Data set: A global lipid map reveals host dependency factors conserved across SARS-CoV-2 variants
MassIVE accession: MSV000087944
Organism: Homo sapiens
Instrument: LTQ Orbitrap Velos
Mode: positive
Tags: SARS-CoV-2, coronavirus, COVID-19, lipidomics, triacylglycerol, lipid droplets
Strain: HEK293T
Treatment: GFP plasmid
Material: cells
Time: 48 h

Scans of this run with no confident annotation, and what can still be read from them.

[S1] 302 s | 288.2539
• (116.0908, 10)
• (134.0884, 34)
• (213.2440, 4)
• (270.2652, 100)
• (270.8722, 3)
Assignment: The ion is C16H34NO3+. Some main peaks are unassigned, so the spectrum may be mixed.

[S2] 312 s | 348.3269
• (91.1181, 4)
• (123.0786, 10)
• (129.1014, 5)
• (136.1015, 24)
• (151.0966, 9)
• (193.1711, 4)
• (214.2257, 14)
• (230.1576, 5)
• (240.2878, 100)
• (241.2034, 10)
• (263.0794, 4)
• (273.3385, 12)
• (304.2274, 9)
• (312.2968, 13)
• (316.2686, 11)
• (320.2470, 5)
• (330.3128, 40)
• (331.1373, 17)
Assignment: Ion formula probably C23H42NO+. This scan alone may not settle the call. Some main peaks are unassigned, so the spectrum may be mixed.

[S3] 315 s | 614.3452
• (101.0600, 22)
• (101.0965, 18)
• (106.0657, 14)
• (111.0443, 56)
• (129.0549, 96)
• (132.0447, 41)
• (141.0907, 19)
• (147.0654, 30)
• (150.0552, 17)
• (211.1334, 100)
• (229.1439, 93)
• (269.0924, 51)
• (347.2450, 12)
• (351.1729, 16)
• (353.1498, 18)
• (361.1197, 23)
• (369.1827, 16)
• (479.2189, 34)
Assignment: Fragments with one fitting formula: 129.0549 C6H9O3+, 111.0443 C6H7O2+, 106.0657 C7H8N+, 101.0965 C6H13O+, 101.0600 C5H9O2+.

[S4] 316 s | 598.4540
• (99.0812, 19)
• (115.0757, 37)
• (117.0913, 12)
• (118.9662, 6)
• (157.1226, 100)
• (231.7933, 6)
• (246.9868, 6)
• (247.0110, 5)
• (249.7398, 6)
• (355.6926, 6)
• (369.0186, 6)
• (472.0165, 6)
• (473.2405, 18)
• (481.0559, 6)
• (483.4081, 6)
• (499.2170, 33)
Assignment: Likely formula C30H60O10 ([M+NH4]+, ion C30H64NO10+). Likely class: Organooxygen compounds. This scan alone may not settle the call.
Assigned peaks: 157.1226 C9H17O2+ | 117.0913 C6H13O2+ | 115.0757 C6H11O2+ | 99.0812 C6H11O+
Candidates for C30H60O10 [M+NH4]+, with the chance of each: 13% C=CCOCC(C)OCC(C)OCC(C)OCC(C)OCC(C)OCC(C)OCC(C)OCC(C)OCC(C)O (in silico) | 3% C=CCOC(C)COC(C)COC(C)COC(C)COC(C)COC(C)COC(C)COC(C)COC(C)CO (in silico) | 3% 1,5,9,13,17,21,25,29,33,37-decaoxacyclotetracontane, C1COCCCOCCCOCCCOCCCOCCCOCCCOCCCOCCCOCCCOC1 | 81% other

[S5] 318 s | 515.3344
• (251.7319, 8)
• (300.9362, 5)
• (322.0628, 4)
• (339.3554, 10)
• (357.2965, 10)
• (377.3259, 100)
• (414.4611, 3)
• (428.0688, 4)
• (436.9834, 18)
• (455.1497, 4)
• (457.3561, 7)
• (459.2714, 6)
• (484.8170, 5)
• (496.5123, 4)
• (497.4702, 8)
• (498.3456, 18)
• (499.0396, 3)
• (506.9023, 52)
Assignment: Ion formula probably C26H47N2O8+. Another ion of the same compound would help confirm this.

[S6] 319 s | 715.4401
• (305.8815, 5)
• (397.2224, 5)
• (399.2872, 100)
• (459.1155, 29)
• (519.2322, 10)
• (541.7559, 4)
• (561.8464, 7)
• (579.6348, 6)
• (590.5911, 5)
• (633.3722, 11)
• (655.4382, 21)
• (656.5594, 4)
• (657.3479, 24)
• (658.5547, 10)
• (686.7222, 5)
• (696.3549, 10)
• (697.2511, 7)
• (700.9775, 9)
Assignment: Ion formula probably C36H63N2O12+. Another ion of the same compound would help confirm this.
Assigned peaks: 633.3722 C31H55NO12+• | 519.2322 C23H37NO12+• | 399.2872 C21H39N2O5+ | 397.2224 C21H33O7+

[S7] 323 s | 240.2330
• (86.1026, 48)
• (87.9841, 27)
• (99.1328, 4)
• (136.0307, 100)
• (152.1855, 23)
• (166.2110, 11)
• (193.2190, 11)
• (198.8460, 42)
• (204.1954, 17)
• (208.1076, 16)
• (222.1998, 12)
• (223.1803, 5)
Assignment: Ion formula probably C15H30NO+. This scan alone may not settle the call. Some main peaks are unassigned, so the spectrum may be mixed.

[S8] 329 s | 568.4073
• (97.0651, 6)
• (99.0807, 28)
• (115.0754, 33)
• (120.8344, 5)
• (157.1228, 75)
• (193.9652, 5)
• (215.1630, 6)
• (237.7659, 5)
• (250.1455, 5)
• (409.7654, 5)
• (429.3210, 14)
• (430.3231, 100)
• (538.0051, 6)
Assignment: Fragments with one fitting formula: 157.1228 C9H17O2+, 115.0754 C6H11O2+, 99.0807 C6H11O+, 97.0651 C6H9O+.

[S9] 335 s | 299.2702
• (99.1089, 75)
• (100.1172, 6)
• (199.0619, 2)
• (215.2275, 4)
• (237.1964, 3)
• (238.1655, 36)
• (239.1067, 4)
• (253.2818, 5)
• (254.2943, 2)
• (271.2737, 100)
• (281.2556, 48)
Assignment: Ion formula probably C17H35N2O2+. This scan alone may not settle the call.

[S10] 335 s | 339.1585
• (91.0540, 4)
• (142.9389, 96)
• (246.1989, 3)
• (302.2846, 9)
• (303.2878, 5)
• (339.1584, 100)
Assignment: Ion formula probably C21H23O4+. Possibly formed in the source.

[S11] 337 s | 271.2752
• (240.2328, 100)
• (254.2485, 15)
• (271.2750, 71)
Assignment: [M+H]+ of C16H34N2O; a weak lead is N-[3-(methylamino)propyl]dodecanamide, CCCCCCCCCCCC(=O)NCCCNC or something close to it.
Assigned peaks: 271.2750 precursor | 254.2485 C16H32NO+ (NH3 lost) | 240.2328 C15H30NO+ (CH5N lost)
Candidates for C16H34N2O [M+H]+, with the chance of each: 67% N-[3-(methylamino)propyl]dodecanamide, CCCCCCCCCCCC(=O)NCCCNC | 33% other

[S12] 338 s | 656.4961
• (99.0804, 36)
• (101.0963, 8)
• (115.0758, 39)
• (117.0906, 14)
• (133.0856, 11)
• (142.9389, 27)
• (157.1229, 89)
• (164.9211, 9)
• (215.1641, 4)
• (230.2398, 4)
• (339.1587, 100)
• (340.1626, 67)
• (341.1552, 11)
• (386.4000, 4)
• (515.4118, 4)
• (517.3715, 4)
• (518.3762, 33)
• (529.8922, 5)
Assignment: The ion is C33H70NO11+. This scan alone may not settle the call.

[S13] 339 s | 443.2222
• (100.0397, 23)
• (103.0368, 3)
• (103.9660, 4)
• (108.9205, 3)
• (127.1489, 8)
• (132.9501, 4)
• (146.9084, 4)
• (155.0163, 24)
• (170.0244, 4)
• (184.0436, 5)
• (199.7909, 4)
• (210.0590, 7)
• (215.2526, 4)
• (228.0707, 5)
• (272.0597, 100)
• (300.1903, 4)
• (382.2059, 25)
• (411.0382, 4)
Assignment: Fragments with one fitting formula: 127.1489 C9H19+, 100.0397 C4H6NO2+. Candidate ion formulas, none certain: C21H35N2O6S+, score 0.22.

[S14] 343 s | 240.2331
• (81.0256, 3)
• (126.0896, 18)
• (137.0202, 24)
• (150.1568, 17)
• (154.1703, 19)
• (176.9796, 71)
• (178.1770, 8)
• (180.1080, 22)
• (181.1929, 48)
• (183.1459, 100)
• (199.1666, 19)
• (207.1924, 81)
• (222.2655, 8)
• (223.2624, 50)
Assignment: Ion formula probably C15H30NO+. This scan alone may not settle the call. Some main peaks are unassigned, so the spectrum may be mixed.

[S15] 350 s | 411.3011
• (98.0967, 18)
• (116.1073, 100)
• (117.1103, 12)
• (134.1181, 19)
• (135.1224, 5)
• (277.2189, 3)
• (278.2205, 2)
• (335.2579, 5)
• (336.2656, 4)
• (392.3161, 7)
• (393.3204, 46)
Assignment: Fragments with one fitting formula: 134.1181 C6H16NO2+, 116.1073 C6H14NO+, 98.0967 C6H12N+.

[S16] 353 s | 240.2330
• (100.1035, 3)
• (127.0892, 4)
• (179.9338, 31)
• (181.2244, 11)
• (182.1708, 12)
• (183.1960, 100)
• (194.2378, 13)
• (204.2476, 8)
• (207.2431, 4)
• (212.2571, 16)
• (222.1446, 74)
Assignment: Ion formula probably C15H30NO+. This scan alone may not settle the call. Some main peaks are unassigned, so the spectrum may be mixed.

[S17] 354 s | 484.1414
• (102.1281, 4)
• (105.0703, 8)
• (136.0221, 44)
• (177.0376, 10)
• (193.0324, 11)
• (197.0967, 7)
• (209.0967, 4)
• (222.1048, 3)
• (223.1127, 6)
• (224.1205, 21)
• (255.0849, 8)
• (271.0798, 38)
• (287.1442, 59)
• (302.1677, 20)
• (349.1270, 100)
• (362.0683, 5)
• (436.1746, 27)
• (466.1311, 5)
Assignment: Fragments with one fitting formula: 105.0703 C8H9+. Candidate ion formulas, none certain: C23H27NNaO7S+, score 0.49.

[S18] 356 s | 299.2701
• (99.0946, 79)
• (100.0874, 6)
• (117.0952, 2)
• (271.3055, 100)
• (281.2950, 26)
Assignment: The ion is C17H35N2O2+. This scan alone may not settle the call. Some main peaks are unassigned, so the spectrum may be mixed.

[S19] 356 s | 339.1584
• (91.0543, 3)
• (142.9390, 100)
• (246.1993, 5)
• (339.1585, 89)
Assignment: Candidate ion formulas, none certain: C15H32O2PS2+, score 0.11.

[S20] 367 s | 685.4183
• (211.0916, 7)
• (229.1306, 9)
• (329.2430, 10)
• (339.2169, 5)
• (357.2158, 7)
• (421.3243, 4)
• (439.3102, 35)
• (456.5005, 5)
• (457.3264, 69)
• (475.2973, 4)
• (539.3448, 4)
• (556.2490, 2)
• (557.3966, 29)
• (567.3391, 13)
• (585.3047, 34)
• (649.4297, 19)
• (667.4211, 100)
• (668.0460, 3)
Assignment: Ion formula probably C36H61O12+. This scan alone may not settle the call. Some main peaks are unassigned, so the spectrum may be mixed.

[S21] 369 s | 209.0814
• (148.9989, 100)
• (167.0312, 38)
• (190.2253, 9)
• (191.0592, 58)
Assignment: Ion formula probably C11H13O4+. This scan alone may not settle the call. Some main peaks are unassigned, so the spectrum may be mixed.

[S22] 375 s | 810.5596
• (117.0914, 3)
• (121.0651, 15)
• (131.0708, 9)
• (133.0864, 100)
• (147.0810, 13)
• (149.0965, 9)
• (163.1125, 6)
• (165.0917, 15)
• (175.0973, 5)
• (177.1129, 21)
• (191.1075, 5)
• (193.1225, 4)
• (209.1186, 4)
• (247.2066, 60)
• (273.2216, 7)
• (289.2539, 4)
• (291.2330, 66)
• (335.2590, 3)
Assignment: [M+NH4]+ of C41H76O14; a weak lead is CCCCCCCCCc1ccc(OCCOCCOCCOCCOCCOCCOCCOCCOCCOCCOCCOCCOCCO)cc1 or something close to it. Likely class: Phenol ethers.
Assigned peaks: 291.2330 C19H31O2+ | 273.2216 C19H29O+ | 247.2066 C17H27O+ | 209.1186 C12H17O3+ | 191.1075 C12H15O2+ | 177.1129 C8H17O4+ | 175.0973 C8H15O4+ | 165.0917 C10H13O2+ | 163.1125 C11H15O+ | 149.0965 C10H13O+ | 147.0810 C10H11O+ | 133.0864 C6H13O3+ | 131.0708 C6H11O3+ | 121.0651 C8H9O+
Candidates for C41H76O14 [M+NH4]+, with the chance of each: 38% CCCCCCCCCc1ccc(OCCOCCOCCOCCOCCOCCOCCOCCOCCOCCOCCOCCOCCO)cc1 | 6% CCC(C)CCC(CC)c1ccc(OCCOCCOCCOCCOCCOCCOCCOCCOCCOCCOCCOCCOCCO)cc1 | 5% CCCCCCC(C)(C)c1ccc(OCCOCCOCCOCCOCCOCCOCCOCCOCCOCCOCCOCCOCCO)cc1 | 4% CCCCCC(C)(CC)c1ccc(OCCOCCOCCOCCOCCOCCOCCOCCOCCOCCOCCOCCOCCO)cc1 | 47% other

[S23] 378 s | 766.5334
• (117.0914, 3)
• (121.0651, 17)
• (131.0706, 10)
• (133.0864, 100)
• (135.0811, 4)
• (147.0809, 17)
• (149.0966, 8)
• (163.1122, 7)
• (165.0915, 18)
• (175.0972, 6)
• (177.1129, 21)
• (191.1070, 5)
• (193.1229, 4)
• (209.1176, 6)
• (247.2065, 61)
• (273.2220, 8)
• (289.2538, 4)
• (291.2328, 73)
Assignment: [M+NH4]+ of C39H72O13; a weak lead is CCCCCCCCCc1ccc(OCCOCCOCCOCCOCCOCCOCCOCCOCCOCCOCCOCCO)cc1 or something close to it. Likely class: Phenol ethers.
Assigned peaks: 291.2328 C19H31O2+ | 289.2538 C20H33O+ | 273.2220 C19H29O+ | 247.2065 C17H27O+ | 209.1176 C12H17O3+ | 191.1070 C12H15O2+ | 177.1129 C8H17O4+ | 175.0972 C8H15O4+ | 165.0915 C10H13O2+ | 163.1122 C11H15O+ | 149.0966 C10H13O+ | 147.0809 C10H11O+ | 133.0864 C6H13O3+ | 131.0706 C6H11O3+ | 121.0651 C8H9O+
Candidates for C39H72O13 [M+NH4]+, with the chance of each: 36% CCCCCCCCCc1ccc(OCCOCCOCCOCCOCCOCCOCCOCCOCCOCCOCCOCCO)cc1 | 4% CCC(C)CCC(CC)c1ccc(OCCOCCOCCOCCOCCOCCOCCOCCOCCOCCOCCOCCO)cc1 | 3% CCCCCCC(C)(C)c1ccc(OCCOCCOCCOCCOCCOCCOCCOCCOCCOCCOCCOCCO)cc1 | 57% other

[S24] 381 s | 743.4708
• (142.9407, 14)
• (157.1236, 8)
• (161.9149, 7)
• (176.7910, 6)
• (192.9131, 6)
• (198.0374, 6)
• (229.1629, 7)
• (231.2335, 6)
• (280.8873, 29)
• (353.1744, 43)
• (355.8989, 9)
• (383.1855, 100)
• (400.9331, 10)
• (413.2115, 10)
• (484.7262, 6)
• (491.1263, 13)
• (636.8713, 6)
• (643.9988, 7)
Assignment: Ion formula probably C38H67N2O12+. Another ion of the same compound would help confirm this.

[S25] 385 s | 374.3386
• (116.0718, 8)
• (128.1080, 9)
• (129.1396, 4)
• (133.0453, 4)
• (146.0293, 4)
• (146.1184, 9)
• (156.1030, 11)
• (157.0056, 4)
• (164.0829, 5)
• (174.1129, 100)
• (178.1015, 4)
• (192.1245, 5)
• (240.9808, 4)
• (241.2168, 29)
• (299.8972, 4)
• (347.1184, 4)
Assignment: Fragments with one fitting formula: 174.1129 C8H16NO3+, 146.1184 C7H16NO2+. Candidate ion formulas, none certain: C20H44N3O3+, score 0.12.
